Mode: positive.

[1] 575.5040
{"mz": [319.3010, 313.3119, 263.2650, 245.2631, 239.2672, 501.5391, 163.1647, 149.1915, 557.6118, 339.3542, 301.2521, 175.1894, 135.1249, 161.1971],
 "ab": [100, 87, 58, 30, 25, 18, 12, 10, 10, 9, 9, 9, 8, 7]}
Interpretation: Best ion formula, uncertain: C37H67O4+. Confidence 0.80. RT 1343 s.
Fragment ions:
- 319.3010 = C22H39O+
- 313.3119 = C20H41O2+
- 301.2521 = C21H33O+

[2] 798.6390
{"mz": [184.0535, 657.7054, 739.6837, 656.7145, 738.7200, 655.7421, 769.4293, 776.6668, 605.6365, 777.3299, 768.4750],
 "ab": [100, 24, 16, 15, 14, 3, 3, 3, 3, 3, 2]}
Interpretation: Lipid PC O-38:3 (C46H88NO7P, [M+H]+); chains and positions are not fixed. A better scan would help confirm this. Confidence 0.93. RT 1344 s.

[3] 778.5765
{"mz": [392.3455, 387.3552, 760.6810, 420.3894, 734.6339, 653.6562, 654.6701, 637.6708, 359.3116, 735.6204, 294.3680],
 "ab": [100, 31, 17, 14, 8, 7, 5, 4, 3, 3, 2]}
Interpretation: Composition C45H81NO7P+; not identified further. Class: Glycerophospholipids. A better scan would help confirm this. Confidence 0.98. RT 1343 s.

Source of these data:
Mass spectrometer: LTQ Velos ETD
Preparation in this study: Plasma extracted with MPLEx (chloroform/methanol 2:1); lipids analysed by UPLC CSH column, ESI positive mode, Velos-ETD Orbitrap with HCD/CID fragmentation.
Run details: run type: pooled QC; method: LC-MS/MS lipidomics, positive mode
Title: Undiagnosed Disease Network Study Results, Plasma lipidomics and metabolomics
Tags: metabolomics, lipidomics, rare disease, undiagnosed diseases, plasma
